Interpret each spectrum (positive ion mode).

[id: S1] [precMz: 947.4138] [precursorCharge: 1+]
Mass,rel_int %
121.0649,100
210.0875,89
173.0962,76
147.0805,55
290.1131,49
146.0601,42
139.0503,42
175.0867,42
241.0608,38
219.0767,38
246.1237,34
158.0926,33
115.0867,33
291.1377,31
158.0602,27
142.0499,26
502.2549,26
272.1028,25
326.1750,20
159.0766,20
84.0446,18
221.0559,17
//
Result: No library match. Formula: undetermined. By mass alone: 142.0499 C6H8NO3+, 115.0867 C5H11N2O+, 84.0446 C4H6NO+. RT 6.1 min.

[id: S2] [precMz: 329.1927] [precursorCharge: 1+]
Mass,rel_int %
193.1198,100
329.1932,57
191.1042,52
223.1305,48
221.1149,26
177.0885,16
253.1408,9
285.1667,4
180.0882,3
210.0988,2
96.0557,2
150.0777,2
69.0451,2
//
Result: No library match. Formula: undetermined. RT 6.0 min.

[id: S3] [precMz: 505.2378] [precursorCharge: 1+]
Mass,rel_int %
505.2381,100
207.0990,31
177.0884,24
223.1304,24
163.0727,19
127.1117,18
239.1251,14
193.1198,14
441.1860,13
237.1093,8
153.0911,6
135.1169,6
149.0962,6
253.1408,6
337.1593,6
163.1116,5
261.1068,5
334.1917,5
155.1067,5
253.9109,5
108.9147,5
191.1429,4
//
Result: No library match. Formula: undetermined. By mass alone: 135.1169 C10H15+. RT 6.3 min.

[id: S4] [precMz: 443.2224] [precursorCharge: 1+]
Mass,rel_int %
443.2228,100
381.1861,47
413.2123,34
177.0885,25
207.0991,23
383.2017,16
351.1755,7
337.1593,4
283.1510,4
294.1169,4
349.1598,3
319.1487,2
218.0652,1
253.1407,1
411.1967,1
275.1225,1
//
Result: [M+Na]+ of C16H32N6O7; a weak lead is COCOCN(COC)c1nc(N(COC)COC)nc(N(COC)COC)n1 or something close to it. Confidence 0.51. RT 5.6 min.
Fragment ions: m/z 294.1169 C10H17N5NaO4+; m/z 383.2017 C14H28N6NaO5+; m/z 413.2123 C15H30N6NaO6+; m/z 443.2228 C16H32N6NaO7+ precursor
Ranked candidates for C16H32N6O7 [M+Na]+: COCOCN(COC)c1nc(N(COC)COC)nc(N(COC)COC)n1, p=0.27; COCN(COC)c1nc(N(COC)COC)nc(N(COC)COCCO)n1 (in silico), p=0.12; not listed, p=0.61

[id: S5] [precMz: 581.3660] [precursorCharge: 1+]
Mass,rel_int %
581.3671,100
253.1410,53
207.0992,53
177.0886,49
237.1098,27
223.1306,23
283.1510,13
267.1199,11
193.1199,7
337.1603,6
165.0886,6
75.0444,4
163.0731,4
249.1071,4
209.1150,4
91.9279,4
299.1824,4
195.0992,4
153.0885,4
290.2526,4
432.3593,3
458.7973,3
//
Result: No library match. Formula candidates: C30H54NaO9+, score 0.12. By mass alone: 75.0444 C3H7O2+. RT 5.8 min.

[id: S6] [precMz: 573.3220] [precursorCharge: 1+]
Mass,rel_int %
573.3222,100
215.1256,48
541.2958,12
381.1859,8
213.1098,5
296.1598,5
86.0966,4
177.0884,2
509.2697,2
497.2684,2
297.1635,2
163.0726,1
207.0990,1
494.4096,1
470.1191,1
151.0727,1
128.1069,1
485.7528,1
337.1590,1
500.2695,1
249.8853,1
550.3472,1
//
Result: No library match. Formula: undetermined. Mass differences fit CH4O to 541.2958. By mass alone: 86.0966 C5H12N+. RT 6.2 min.

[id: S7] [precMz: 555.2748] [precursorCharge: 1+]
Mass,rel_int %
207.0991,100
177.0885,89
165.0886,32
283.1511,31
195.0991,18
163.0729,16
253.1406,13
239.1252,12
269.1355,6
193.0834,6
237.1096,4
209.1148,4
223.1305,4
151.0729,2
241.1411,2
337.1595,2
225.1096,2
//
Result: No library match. Formula candidates: C26H44NaO11+, score 0.11. RT 5.5 min.

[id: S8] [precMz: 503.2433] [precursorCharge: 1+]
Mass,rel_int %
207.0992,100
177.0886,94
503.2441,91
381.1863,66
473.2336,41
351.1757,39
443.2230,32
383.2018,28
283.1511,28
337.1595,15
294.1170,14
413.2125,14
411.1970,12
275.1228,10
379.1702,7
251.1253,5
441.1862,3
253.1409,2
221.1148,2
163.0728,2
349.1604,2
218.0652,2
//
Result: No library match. Formula: undetermined. Mass differences fit CH2O to 473.2336, C2H4O2 to 443.2230. RT 6.0 min.

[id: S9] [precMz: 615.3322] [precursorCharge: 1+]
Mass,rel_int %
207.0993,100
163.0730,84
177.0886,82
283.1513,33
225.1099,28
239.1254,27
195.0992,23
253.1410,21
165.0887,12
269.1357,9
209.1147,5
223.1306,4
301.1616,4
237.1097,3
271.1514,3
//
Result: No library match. Formula candidates: C29H52NaO12+, score 0.23. RT 5.8 min.

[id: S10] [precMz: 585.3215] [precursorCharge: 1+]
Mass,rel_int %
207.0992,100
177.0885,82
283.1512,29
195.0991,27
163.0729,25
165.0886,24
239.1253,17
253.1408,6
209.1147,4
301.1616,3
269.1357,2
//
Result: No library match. Formula candidates: C28H50NaO11+, score 0.22. RT 6.1 min.

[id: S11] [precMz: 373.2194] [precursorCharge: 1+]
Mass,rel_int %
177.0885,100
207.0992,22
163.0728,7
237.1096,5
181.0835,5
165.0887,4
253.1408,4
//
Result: Ion formula probably C15H29N6O5+. Confidence 0.59. RT 6.0 min.
Fragment ions: m/z 163.0728 C6H7N6+; m/z 165.0887 C6H9N6+; m/z 181.0835 C6H9N6O+; m/z 253.1408 C10H17N6O2+
Ranked candidates for C15H30N6O6 [M+H-H2O]+: Hexa(methoxymethyl)melamine, COCN(COC)c1nc(N(COC)COC)nc(N(COC)COC)n1, p=0.26; not listed, p=0.74

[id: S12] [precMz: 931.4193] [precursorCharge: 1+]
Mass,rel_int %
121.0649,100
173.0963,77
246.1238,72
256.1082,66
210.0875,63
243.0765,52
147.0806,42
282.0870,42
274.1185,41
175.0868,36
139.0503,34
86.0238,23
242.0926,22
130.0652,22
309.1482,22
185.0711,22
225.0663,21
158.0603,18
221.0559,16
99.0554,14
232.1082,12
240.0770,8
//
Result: Ion formula probably C46H59N8O13+. Confidence 0.59. RT 6.3 min.
Fragment ions: m/z 86.0238 C3H4NO2+; m/z 99.0554 C4H7N2O+; m/z 121.0649 C8H9O+; m/z 130.0652 C9H8N+; m/z 139.0503 C6H7N2O2+; m/z 147.0806 C10H11O+; m/z 158.0603 C10H8NO+; m/z 173.0963 C12H13O+; m/z 175.0868 C10H11N2O+; m/z 185.0711 C11H9N2O+; m/z 210.0875 C9H12N3O3+; m/z 225.0663 C13H9N2O2+; m/z 232.1082 C12H14N3O2+; m/z 240.0770 C13H10N3O2+; m/z 242.0926 C13H12N3O2+; m/z 243.0765 C13H11N2O3+; m/z 246.1238 C13H16N3O2+; m/z 256.1082 C14H14N3O2+; m/z 274.1185 C14H16N3O3+; m/z 282.0870 C15H12N3O3+; m/z 309.1482 C20H21O3+

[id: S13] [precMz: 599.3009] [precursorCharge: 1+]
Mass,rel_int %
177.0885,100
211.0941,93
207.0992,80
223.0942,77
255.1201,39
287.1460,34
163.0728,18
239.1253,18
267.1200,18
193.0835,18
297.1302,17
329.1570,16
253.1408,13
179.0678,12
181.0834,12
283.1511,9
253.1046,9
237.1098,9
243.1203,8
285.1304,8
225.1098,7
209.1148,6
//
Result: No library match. Formula candidates: C28H48NaO12+, score 0.11. RT 5.5 min.

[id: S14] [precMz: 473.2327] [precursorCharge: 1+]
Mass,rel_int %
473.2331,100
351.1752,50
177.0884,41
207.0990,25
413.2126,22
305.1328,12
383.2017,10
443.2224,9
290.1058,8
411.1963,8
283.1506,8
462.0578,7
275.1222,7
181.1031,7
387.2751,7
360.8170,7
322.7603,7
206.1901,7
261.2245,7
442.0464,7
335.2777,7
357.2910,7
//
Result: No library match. Formula: undetermined. Mass differences fit CH2O to 443.2224, C2H4O2 to 413.2126. RT 5.9 min.

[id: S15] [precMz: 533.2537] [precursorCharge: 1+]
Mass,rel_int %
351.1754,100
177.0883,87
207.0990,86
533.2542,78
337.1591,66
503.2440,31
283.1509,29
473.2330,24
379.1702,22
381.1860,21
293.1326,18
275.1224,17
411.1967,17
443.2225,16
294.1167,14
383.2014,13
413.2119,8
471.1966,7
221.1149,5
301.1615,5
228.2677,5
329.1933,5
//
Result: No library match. Formula: undetermined. Mass differences fit CH2O to 503.2440, C2H4O2 to 473.2330. RT 6.2 min.

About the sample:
Organism: Methanobacterium
Mass spectrometer: Q-Exactive
Method: Q-Exactive, MS2 high resolution
Treatment: unlabelled
Data set: Methanobacter - Natural Product screen
Keywords: Natural Products, Screening, Methane Bacteria, Metabolomics
